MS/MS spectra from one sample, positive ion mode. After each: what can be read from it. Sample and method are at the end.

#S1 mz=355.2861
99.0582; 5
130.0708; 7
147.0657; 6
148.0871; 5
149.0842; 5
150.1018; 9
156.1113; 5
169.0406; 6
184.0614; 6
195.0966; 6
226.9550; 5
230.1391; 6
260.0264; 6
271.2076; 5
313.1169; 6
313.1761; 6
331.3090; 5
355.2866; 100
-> Ion formula probably C21H39O4+. A better scan would help confirm this. It comes off at 394 s.

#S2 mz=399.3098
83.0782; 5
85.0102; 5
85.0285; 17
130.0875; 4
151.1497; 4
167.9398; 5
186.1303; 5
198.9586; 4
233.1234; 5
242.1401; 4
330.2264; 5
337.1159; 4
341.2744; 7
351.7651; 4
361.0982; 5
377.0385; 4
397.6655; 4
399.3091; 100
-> Ion formula probably C21H44NaO5+. Another ion of the same compound would help confirm this. It comes off at 396 s.

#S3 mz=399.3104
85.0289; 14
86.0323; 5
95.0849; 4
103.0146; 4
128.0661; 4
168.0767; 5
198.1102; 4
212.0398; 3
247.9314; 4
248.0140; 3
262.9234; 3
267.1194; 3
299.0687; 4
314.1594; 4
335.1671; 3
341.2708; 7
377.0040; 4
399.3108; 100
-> Ion formula probably C21H44NaO5+. Another ion of the same compound would help confirm this. It comes off at 396 s.

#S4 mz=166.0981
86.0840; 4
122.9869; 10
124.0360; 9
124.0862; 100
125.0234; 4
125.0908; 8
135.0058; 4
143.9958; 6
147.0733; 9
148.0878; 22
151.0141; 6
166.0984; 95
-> Ion C8H12N3O+, likely [M+H]+ of C8H11N3O; structure open. A better scan would help confirm this. Confidence 0.76. It comes off at 404 s.

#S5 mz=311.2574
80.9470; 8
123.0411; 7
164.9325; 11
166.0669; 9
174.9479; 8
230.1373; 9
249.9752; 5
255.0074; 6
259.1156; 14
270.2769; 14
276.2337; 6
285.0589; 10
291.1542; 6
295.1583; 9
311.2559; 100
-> Ion formula probably C19H35O3+. A better scan would help confirm this. It comes off at 407 s.

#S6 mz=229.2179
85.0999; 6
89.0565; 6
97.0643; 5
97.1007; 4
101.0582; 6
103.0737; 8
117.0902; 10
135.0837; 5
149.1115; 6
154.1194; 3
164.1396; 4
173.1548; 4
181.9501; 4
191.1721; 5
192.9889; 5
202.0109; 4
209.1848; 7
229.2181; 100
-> Ion formula probably C14H29O2+. It comes off at 409 s.

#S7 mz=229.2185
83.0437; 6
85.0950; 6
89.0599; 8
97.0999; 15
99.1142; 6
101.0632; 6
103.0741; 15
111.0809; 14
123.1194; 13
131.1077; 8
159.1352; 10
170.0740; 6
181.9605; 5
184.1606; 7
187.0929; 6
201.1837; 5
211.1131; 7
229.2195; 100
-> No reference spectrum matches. No confident formula. Mass differences fit C2H7N to 184.1606. By mass alone: 131.1077 C7H15O2+. It comes off at 412 s.

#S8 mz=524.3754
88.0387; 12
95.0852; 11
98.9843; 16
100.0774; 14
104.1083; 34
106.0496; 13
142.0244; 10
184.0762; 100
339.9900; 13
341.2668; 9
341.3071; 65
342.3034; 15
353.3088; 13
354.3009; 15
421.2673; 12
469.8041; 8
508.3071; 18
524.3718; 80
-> Composition C26H55NO7P+; not identified further. Likely class: Glycerophospholipids. A better scan would help confirm this. Confidence 0.94. It comes off at 415 s.

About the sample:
Source: Homo sapiens
MS platform: impact
Preparation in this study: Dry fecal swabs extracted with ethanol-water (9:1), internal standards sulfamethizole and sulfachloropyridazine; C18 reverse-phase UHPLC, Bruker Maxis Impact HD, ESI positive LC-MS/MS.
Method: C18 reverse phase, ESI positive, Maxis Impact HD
Material: feces
Extract: ethanol-water (9:1)
Clinical group: healthy
Time: day 6
Project: Malawi Legume Study
MassIVE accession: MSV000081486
